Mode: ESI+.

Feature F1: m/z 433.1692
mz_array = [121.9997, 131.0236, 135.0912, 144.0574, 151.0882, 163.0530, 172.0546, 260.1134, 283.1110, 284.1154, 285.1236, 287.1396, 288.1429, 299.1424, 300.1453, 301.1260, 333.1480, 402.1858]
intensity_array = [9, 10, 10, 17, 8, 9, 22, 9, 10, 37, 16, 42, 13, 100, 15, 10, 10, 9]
Small ions: 135.0912 C8H11N2+. Elutes at 3.5 min.

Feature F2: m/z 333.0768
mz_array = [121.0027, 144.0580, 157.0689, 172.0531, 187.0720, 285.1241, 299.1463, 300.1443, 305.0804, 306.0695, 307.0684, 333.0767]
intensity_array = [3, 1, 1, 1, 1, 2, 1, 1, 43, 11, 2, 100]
Mass differences fit CO to 305.0804. Ion formula probably C20H13O5+. Confidence 0.60. Elutes at 3.8 min.

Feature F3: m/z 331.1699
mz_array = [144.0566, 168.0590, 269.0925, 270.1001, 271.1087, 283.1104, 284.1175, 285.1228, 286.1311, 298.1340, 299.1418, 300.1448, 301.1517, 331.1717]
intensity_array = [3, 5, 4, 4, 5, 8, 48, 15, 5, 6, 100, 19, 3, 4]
Mass differences fit CH4O to 299.1418. Ion formula probably C23H23O2+. Confidence 0.51. Elutes at 4.1 min.

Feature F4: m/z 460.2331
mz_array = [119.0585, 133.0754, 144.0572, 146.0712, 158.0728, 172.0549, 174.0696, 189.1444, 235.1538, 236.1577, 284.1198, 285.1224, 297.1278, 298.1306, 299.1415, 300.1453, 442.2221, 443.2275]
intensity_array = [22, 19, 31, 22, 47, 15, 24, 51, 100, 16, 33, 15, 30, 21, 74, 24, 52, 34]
Mass differences fit H2O to 442.2221. Small ions: 146.0712 C8H8N3+, 133.0754 C8H9N2+. Elutes at 4.1 min.

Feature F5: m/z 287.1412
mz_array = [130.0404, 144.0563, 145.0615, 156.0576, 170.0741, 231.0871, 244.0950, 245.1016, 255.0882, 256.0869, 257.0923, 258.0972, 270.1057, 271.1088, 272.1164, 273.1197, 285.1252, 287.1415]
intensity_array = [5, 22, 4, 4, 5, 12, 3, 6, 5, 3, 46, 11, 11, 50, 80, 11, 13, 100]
Formula candidates: C14H24O4P+, score 0.50; C19H20NaO+, score 0.09. Elutes at 4.1 min.

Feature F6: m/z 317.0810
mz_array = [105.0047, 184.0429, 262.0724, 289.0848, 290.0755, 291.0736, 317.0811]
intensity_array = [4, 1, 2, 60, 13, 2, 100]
Mass differences fit CO to 289.0848. Formula candidates: C12H17N2O6S+, score 0.09. Elutes at 4.3 min.

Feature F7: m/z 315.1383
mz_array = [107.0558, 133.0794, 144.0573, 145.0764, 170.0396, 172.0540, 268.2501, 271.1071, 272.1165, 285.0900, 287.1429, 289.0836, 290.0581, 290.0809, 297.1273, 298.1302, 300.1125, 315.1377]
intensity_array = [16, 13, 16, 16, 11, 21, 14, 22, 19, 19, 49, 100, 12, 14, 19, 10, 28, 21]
Mass differences fit H2O to 297.1273, CO to 287.1429. Small ions: 145.0764 C9H9N2+. Elutes at 4.3 min.

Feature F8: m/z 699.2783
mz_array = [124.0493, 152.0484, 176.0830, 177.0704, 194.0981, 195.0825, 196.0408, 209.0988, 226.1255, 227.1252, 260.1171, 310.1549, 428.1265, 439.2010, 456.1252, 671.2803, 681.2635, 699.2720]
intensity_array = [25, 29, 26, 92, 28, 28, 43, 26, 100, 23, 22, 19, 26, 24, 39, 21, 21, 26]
Mass differences fit H2O to 681.2635, CO to 671.2803. Elutes at 4.4 min.

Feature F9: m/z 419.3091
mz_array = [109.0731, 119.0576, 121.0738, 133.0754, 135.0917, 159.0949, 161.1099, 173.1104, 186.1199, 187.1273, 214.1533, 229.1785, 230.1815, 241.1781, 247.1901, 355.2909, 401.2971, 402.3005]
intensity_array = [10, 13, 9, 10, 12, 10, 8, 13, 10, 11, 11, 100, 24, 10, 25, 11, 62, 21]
Mass differences fit H2O to 401.2971, CH2O2 + H2O to 355.2909. Small ions: 135.0917 C8H11N2+, 133.0754 C8H9N2+. Elutes at 4.5 min.

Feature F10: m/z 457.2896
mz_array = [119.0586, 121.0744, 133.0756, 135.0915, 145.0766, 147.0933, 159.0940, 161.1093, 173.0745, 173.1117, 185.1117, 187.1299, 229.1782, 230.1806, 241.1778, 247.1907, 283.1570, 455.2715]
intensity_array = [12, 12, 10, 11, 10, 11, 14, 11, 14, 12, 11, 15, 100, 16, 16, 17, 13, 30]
Small ions: 135.0915 C8H11N2+, 133.0756 C8H9N2+. Elutes at 4.5 min.

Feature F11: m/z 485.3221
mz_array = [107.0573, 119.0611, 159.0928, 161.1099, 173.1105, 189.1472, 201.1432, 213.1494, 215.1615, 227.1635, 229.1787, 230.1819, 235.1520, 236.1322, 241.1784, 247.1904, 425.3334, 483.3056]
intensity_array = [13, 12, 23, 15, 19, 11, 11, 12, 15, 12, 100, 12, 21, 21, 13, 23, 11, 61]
Not annotated. Elutes at 4.5 min.

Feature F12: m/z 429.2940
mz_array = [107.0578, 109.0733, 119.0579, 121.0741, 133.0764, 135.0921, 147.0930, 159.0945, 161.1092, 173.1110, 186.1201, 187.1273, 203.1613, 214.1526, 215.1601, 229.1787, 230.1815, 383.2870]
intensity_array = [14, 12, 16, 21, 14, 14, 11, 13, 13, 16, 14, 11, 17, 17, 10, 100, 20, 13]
Mass differences fit CH2O2 to 383.2870. Small ions: 135.0921 C8H11N2+, 133.0764 C8H9N2+. Elutes at 4.6 min.

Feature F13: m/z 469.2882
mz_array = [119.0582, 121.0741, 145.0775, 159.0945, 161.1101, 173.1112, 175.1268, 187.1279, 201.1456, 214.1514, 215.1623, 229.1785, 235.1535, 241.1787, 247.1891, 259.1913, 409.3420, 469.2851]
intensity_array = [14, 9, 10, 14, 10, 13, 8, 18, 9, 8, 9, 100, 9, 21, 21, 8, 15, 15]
No annotation. Elutes at 4.6 min.

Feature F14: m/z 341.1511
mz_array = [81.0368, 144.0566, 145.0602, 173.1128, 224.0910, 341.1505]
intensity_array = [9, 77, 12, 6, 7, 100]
Formula candidates: C19H21N2O4+, score 0.27. Elutes at 4.6 min.

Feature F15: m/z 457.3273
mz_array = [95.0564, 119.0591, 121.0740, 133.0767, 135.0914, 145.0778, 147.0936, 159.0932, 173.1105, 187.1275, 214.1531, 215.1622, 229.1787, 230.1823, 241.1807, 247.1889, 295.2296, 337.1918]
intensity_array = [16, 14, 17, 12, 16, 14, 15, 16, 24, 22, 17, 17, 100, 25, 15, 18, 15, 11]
Small ions: 135.0914 C8H11N2+. Elutes at 5.3 min.

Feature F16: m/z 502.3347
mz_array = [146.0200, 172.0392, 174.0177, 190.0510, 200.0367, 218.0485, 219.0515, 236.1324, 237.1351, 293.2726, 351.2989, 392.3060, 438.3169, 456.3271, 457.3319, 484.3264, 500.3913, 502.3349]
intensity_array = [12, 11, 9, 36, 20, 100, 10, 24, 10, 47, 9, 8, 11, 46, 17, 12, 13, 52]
Mass differences fit CH2O2 to 456.3271, CH2O2 + H2O to 438.3169. Elutes at 5.4 min.

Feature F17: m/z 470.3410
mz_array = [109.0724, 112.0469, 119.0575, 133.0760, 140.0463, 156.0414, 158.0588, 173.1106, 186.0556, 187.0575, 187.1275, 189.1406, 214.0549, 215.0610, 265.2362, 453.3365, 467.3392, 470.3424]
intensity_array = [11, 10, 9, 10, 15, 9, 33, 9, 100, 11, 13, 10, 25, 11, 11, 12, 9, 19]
Small ions: 133.0760 C8H9N2+. Elutes at 5.7 min.

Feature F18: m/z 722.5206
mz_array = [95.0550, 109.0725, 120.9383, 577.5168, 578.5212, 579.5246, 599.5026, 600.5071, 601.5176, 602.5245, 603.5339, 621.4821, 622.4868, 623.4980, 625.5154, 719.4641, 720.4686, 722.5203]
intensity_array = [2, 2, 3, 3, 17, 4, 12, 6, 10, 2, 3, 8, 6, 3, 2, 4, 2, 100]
Unknown. Elutes at 6.7 min.

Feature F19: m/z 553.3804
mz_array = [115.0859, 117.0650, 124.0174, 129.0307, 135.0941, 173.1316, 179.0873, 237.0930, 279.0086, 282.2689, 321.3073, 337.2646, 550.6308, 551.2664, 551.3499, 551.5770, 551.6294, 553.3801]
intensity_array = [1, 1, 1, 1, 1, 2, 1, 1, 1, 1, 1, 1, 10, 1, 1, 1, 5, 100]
Small ions: 173.1316 C13H17+, 117.0650 C4H9N2O2+, 115.0859 C5H11N2O+. Elutes at 6.8 min.

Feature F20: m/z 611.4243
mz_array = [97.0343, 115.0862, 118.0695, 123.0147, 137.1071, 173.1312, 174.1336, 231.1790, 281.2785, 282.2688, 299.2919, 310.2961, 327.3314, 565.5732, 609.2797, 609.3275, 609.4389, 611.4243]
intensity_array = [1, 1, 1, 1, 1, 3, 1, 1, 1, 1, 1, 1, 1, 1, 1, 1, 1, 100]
Small ions: 137.1071 C8H13N2+, 115.0862 C5H11N2O+. Elutes at 7.1 min.

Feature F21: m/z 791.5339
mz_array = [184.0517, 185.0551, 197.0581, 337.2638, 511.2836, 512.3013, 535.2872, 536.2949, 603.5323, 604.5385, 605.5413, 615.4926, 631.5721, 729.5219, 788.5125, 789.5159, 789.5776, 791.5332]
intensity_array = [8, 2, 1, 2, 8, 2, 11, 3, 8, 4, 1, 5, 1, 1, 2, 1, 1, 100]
Ion formula probably C45H75O11+. This ion alone may not settle the call. Elutes at 7.7 min.

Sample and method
Source: Tricholoma dulciolens
Acquired on: impact HD
Study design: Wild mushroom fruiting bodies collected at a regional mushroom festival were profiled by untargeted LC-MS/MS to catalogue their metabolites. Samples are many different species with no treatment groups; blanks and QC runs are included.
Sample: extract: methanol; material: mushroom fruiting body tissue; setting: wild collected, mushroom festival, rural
Title: Mount Pisgah Mushrooms 2019 Samples
